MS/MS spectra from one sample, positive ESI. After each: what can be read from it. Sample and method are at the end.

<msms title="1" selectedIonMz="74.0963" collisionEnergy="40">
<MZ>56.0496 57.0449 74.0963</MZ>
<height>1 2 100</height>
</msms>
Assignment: Tentative composition C4H12N+. Retention 4.0 min.

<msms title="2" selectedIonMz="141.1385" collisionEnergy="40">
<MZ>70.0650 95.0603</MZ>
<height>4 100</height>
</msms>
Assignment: Likely formula C8H16N2 ([M+H]+, ion C8H17N2+). Much of the strong signal is not assigned to this ion. The spectrum may be mixed. Retention 4.0 min.

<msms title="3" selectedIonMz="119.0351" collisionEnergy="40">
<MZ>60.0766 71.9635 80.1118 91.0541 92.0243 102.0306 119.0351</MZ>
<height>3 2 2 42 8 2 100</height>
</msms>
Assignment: Composition C5H3N4+; not identified further. This ion alone may not settle the call. Retention 4.0 min.

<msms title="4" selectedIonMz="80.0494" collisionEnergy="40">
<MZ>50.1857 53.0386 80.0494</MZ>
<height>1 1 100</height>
<ion>"" "C4H5+ (HCN lost)" "C5H6N+ precursor"</ion>
</msms>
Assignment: Composition C5H6N+; not identified further. May be an in-source fragment. (p = 0.98). Retention 4.0 min.

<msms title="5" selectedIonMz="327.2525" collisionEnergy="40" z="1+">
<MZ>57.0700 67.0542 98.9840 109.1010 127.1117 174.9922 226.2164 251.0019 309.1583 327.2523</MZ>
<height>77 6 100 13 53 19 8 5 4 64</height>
<ion>"C4H9+" "C5H7+" "" "C8H13+" "C8H15O+" "" "" "" "" "C19H35O4+ precursor"</ion>
</msms>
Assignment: Composition C19H35O4+; not identified further. May be an in-source fragment. (p = 0.98). Retention 4.0 min.

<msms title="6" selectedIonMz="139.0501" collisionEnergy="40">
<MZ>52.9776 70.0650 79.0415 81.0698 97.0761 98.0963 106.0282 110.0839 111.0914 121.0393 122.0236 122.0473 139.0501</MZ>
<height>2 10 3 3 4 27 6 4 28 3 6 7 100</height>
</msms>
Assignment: Likely formula C6H6N2O2 ([M+H]+, ion C6H7N2O2+). The spectrum may be mixed. Retention 4.0 min.

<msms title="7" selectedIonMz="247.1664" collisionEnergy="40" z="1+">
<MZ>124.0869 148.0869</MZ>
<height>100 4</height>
<ion>"C6H10N3+" "C8H10N3+ (C4H9N3 lost)"</ion>
</msms>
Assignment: Tentative composition C12H19N6+. (p = 0.74). Retention 4.0 min.

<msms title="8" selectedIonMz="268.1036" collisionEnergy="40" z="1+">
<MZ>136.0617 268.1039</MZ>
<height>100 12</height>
<ion>"C5H6N5+" "C10H14N5O4+ precursor"</ion>
</msms>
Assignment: Composition C10H14N5O4+; not identified further. A better scan would help confirm this. (p = 0.90). Retention 4.0 min.
Structure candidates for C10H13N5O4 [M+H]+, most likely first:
- 2-(hydroxymethyl)-5-(2-imino-1H-purin-9-yl)oxolane-3,4-diol, N=c1nc2c(c[nH]1)ncn2C1OC(CO)C(O)C1O 11%
- Adenosine, Nc1ncnc2c1ncn2C1OC(CO)C(O)C1O 6%
- 2-(6-aminopurin-9-yl)-5-methoxyoxolane-3,4-diol, COC1OC(n2cnc3c(N)ncnc32)C(O)C1O 5%
- not listed 78%

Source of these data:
Acquired on: Thermo Q Exactive HF-X Orbitrap
Study design: Untargeted metabolomics of mouse cortex and hippocampus compares normal daily sleep, rebound sleep after gentle sleep deprivation, and sickness sleep after LPS injection. All samples were collected at the same time of day to remove circadian effects.
Run details: method: data-dependent MS/MS, positive mode; run type: pooled QC; chromatography: HILIC; SeQuant ZIC- pHILIC (150 x 2.1mm,5um); material: Brain
Project: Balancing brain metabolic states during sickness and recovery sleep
